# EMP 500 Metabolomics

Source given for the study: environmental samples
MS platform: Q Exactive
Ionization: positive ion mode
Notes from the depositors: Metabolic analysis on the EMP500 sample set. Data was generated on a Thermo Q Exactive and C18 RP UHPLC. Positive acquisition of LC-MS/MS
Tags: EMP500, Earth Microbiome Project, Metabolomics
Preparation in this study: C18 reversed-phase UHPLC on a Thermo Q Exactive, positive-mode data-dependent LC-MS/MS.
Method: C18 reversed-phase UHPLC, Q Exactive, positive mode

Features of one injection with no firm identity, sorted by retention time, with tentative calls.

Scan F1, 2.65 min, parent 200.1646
128.951 100
81.070 96 C6H9+
95.086 81 C7H11+
146.961 68
111.044 47
85.065 46 C5H9O+
147.117 41 C11H15+
67.055 40 C5H7+
101.060 38 C5H9O2+
55.055 38 C4H7+
Annotation?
The ion is C11H22NO2+.

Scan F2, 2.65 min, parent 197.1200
197.117 100 C11H17O3+ (precursor)
74.931 24
133.968 17
57.070 14 C4H9+
139.112 14 C9H15O+
151.979 13
81.070 10 C6H9+
95.086 10 C7H11+
115.958 10
137.133 10
What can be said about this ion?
The ion is C11H17O3+.

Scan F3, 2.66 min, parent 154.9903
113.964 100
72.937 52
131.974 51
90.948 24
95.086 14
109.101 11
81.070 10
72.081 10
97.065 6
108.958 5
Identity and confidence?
Likely inorganic or metal-containing ion.

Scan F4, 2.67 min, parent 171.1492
171.149 100 C9H19N2O+ (precursor)
109.101 99 C8H13+
148.977 89
89.071 75 C3H9N2O+
88.953 66
72.045 47 C3H6NO+
130.966 46
100.112 44 C6H14N+
69.070 37 C5H9+
95.086 37 C7H11+
Which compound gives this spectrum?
C9H19N2O+; most likely C9H18N2O as [M+H]+. No structure assigned. This scan alone may not settle the call.

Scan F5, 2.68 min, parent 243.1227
197.117 100 C11H17O3+
141.055 69 C7H9O3+
243.122 60 C12H19O5+ (precursor)
57.070 58 C4H9+
113.060 54 C6H9O2+
179.106 53 C11H15O2+
208.110 47 C12H16O3+•
123.117 41 C9H15+
95.086 35 C7H11+
102.091 33
What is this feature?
C12H19O5+; most likely C12H18O5 as [M+H]+. No structure assigned.

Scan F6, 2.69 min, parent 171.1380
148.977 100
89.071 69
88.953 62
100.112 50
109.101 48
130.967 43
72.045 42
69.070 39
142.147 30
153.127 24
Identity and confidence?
C10H19O2+; most likely C10H18O2 as [M+H]+. No structure assigned. Some main peaks are unassigned, so the spectrum may be mixed.

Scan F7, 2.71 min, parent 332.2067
118.086 100 C5H12NO2+
124.112 89 C8H14N+
332.207 57 C16H30NO6+ (precursor)
56.050 27 C3H6N+
256.154 26 C13H22NO4+
123.117 13 C9H15+
125.116 4
144.102 4 C7H14NO2+
Which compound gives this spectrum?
C16H30NO6+; most likely C16H29NO6 as [M+H]+. No structure assigned.

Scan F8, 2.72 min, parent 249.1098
249.109 100 C12H18NaO4+ (precursor)
193.123 22
162.042 20
57.070 17 C4H9+
80.948 14
87.044 10 C4H7O2+
231.139 4
107.086 4 C8H11+
199.039 4
124.087 3
What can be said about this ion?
Best ion formula, uncertain: C12H18NaO4+. This scan alone may not settle the call.

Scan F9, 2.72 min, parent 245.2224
200.165 100 C11H22NO2+
95.086 51 C7H11+
85.065 38 C5H9O+
81.070 33 C6H9+
155.107 32
147.117 32
165.128 30
183.138 29
201.149 24
90.091 23 C4H12NO+
What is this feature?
Best ion formula, uncertain: C13H29N2O2+. Another ion of the same compound would help confirm this.

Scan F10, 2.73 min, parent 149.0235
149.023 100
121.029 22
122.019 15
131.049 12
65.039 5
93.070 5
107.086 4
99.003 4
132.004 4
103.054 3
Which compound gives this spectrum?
The ion is C8H5O3+.

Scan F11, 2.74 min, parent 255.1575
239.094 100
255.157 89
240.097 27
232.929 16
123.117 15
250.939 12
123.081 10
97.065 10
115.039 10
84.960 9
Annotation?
By mass alone: 123.117 C9H15+, 115.039 C5H7O3+, 97.065 C6H9O+.

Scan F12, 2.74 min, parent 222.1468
222.147 100 C11H21NNaO2+ (precursor)
178.123 19
58.066 19 C3H8N+
107.085 18 C8H11+
73.029 17 C3H5O2+
163.075 10
163.112 9 C11H15O+
144.030 9
119.086 9 C9H11+
81.070 8 C6H9+
Best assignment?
The ion is C11H21NNaO2+. Another ion of the same compound would help confirm this.

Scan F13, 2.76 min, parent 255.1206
255.120 100 C11H20NaO5+ (precursor)
239.095 15
95.086 7 C7H11+
232.928 6
240.098 6
141.053 5 C5H10NaO3+
123.117 5 C9H15+
97.065 5 C6H9O+
57.070 5 C4H9+
81.070 5 C6H9+
What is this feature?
The ion is C11H20NaO5+. Another ion of the same compound would help confirm this.

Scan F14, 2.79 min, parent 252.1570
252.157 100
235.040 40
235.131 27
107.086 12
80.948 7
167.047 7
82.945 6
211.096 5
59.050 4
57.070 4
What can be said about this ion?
The ion is C12H23NNaO3+. Another ion of the same compound would help confirm this.

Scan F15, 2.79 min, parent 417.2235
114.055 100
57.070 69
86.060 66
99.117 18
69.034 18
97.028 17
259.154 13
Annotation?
Ranked ion formulas (unconfirmed): C19H33N2O8+ (score 0.54, explains 89%). If C19H33N2O8+: peaks explained: 259.154 C13H23O5+, 114.055 C5H8NO2+, 99.117 C7H15+, 97.028 C5H5O2+, 86.060 C4H8NO+, 69.034 C4H5O+, 57.070 C4H9+.
